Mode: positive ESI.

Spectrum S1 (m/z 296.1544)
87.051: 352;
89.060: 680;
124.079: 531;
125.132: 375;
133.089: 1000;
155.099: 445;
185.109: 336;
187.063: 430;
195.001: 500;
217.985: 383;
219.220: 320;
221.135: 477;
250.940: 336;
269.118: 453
Small ions: 89.060 C4H9O2+. RT 3.0 min.

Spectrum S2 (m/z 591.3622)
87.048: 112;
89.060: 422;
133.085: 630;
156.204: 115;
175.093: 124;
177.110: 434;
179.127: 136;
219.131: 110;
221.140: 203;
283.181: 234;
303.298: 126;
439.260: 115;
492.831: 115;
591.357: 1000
Likely HO-PEG13-OH, OCCOCCOCCOCCOCCOCCOCCOCCOCCOCCOCCOCCOCCO (C26H54O14, [M+H]+). RT 3.0 min.

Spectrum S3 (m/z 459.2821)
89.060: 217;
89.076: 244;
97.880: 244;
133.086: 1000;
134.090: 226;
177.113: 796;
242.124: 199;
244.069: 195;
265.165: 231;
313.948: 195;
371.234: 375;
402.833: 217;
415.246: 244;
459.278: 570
Likely decaethylene glycol, OCCOCCOCCOCCOCCOCCOCCOCCOCCOCCO (C20H42O11, [M+H]+). Much of the strong signal is not assigned to this ion. RT 2.8 min.

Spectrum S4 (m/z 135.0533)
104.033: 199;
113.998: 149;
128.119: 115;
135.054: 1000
Tentative composition C5H8N2NaO+. This ion alone may not settle the call. RT 4.3 min.

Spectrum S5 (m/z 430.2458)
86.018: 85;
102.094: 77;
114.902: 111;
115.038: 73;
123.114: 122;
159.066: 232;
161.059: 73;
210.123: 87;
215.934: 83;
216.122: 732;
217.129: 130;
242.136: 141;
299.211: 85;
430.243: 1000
Likely COC(=O)CCC(=O)OCCN1C(C)(C)CC(OC(=O)CCC(=O)OC)CC1(C)C (C21H35NO8, [M+H]+). This scan alone may not settle the call. RT 3.0 min.
Peak assignments: 115.038 C5H7O3+ (*C(=O)CCC(=O)OC); 159.066 C7H11O4+ (*CCOC(=O)CCC(=O)OC); 161.059 C10H9O2+; 216.122 C10H18NO4+; 430.243 precursor
Candidates for C21H35NO8 [M+H]+, with the chance of each: COC(=O)CCC(=O)OCCN1C(C)(C)CC(OC(=O)CCC(=O)OC)CC1(C)C (71%); something else (29%)

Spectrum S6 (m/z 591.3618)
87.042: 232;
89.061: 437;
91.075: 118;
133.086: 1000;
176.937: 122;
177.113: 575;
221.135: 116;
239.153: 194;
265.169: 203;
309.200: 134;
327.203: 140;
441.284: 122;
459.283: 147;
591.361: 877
Likely HO-PEG13-OH, OCCOCCOCCOCCOCCOCCOCCOCCOCCOCCOCCOCCOCCO (C26H54O14, [M+H]+). RT 3.1 min.

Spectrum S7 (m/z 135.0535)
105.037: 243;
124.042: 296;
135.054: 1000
Tentative composition C5H8N2NaO+. This ion alone may not settle the call. RT 3.6 min.

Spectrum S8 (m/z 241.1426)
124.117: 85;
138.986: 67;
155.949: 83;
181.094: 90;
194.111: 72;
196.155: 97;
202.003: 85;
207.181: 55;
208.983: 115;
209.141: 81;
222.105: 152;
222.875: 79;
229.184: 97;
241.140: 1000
Ion formula C11H22NaO4+; adduct and structure open. This ion alone may not settle the call. RT 4.3 min.

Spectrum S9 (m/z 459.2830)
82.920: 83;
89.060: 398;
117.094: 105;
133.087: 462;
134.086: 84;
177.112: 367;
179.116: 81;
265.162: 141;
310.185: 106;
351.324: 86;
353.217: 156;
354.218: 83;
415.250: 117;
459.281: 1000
Likely decaethylene glycol, OCCOCCOCCOCCOCCOCCOCCOCCOCCOCCO (C20H42O11, [M+H]+). RT 2.8 min.

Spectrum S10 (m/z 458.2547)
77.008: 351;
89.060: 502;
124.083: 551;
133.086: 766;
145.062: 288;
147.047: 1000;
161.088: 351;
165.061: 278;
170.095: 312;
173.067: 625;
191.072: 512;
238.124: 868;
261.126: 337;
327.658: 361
Small ions: 133.086 C6H13O3+, 89.060 C4H9O2+. RT 3.6 min.

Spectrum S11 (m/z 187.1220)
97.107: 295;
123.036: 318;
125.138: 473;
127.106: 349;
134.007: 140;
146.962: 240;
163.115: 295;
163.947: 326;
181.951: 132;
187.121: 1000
Ion formula C10H16N2Na+; adduct and structure open. This ion alone may not settle the call. Much of the strong signal is not assigned to this ion. RT 4.3 min.

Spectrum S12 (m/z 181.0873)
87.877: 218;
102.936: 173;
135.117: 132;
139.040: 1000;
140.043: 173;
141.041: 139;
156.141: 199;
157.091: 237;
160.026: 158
Likely formula C10H12O3 ([M+H]+, ion C10H13O3+). Much of the strong signal is not assigned to this ion. RT 4.3 min.

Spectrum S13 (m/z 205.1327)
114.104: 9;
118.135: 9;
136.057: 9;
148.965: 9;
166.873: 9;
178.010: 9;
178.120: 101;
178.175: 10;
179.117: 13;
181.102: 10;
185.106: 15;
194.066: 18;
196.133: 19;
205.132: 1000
Tentative composition C10H18N2NaO+. This scan alone may not settle the call. RT 3.4 min.
Peak assignments: 178.120 C9H17NNaO+ (HCN lost); 205.132 precursor

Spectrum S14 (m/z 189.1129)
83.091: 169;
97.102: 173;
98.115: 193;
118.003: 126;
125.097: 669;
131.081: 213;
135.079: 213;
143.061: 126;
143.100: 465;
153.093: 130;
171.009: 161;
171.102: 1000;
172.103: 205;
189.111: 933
[M+H]+ of C9H16O4; best candidate, uncertain: Azelaic acid, O=C(O)CCCCCCCC(=O)O. RT 3.2 min.

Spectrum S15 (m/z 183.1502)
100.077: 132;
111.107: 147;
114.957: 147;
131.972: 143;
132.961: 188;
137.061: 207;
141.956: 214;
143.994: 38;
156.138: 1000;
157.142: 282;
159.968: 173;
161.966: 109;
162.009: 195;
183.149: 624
Ion formula C10H19N2O+; adduct and structure open. This scan alone may not settle the call. Much of the strong signal is not assigned to this ion. RT 3.4 min.

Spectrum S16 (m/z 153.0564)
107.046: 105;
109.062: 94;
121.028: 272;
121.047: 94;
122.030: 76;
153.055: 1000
Likely formula C8H8O3 ([M+H]+, ion C8H9O3+). RT 3.2 min.

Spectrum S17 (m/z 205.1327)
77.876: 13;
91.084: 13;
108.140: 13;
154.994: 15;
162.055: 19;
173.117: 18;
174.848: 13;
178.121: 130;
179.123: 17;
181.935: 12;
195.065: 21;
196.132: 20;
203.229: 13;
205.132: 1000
Tentative composition C10H18N2NaO+. This scan alone may not settle the call. RT 3.4 min.

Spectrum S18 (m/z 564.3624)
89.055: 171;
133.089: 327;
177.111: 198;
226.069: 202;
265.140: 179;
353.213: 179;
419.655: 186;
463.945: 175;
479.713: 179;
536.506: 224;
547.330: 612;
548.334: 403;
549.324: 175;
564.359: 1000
Tentative composition C24H54NO13+. This scan alone may not settle the call. Much of the strong signal is not assigned to this ion. RT 3.0 min.

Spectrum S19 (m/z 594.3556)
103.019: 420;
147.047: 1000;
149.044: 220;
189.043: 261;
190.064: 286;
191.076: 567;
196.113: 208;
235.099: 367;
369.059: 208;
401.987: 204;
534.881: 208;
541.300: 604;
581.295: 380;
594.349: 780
Not annotated. RT 3.2 min.

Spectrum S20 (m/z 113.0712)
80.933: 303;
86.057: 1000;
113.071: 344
Tentative composition C5H9N2O+. This scan alone may not settle the call. Much of the strong signal is not assigned to this ion. RT 3.8 min.

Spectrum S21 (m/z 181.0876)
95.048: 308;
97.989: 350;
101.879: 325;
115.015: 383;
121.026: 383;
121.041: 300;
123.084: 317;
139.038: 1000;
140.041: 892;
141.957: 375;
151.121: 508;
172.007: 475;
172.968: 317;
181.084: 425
Likely formula C10H12O3 ([M+H]+, ion C10H13O3+). Much of the strong signal is not assigned to this ion. RT 4.3 min.

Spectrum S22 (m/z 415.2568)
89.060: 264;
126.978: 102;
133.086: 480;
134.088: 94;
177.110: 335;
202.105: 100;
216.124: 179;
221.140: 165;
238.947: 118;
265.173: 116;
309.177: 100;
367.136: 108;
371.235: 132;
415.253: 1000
Likely Nonaethylene glycol, OCCOCCOCCOCCOCCOCCOCCOCCOCCO (C18H38O10, [M+H]+). RT 2.7 min.

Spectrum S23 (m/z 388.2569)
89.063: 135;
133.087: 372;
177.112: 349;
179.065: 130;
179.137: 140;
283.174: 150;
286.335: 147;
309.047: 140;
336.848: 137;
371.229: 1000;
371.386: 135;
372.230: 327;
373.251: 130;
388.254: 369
Likely Octaethylene glycol, OCCOCCOCCOCCOCCOCCOCCOCCO (C16H34O9, [M+NH4]+). RT 2.6 min.

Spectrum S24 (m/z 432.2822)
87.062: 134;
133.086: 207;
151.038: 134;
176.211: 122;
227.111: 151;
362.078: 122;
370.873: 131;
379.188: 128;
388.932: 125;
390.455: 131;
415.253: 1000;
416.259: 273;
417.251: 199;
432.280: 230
Precursor loses NH3 to 415.253. Small ions: 133.086 C6H13O3+. Candidate ion formulas, none certain: C22H42NO5S+ (43% of fragment height). RT 2.7 min.

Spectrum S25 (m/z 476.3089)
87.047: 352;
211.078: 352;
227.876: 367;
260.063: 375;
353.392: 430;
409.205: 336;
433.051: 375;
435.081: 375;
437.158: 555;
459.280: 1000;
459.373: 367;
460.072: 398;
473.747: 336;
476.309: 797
Tentative composition C20H46NO11+. This scan alone may not settle the call. Much of the strong signal is not assigned to this ion. RT 2.8 min.

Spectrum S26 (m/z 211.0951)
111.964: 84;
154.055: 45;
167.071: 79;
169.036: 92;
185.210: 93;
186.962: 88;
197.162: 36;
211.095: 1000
Ion formula C9H16NaO4+; adduct and structure open. This ion alone may not settle the call. RT 3.2 min.

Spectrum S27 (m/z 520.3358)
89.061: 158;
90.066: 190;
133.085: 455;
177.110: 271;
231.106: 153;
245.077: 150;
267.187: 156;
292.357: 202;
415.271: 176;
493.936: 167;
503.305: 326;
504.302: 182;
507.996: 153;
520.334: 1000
Tentative composition C22H50NO12+. This scan alone may not settle the call. RT 2.9 min.

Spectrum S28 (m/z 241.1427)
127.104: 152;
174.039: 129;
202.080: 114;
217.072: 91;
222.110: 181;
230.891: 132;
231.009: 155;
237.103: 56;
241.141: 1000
Ion formula C11H22NaO4+; adduct and structure open. This ion alone may not settle the call. RT 4.3 min.

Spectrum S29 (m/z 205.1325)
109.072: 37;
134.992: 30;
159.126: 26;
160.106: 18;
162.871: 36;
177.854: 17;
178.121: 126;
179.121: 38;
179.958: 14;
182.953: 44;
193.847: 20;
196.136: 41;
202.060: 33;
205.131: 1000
Tentative composition C10H18N2NaO+. This scan alone may not settle the call. RT 3.3 min.

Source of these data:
Organism or sample type: Homo sapiens
MS platform: maXis
Sample metadata: method: C18 reverse phase, ESI positive, maXis; clinical group: healthy; material: hand skin swab; extract: ethanol-water (1:1)
Data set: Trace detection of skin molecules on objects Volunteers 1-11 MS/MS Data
Keywords: proteomics
Accession: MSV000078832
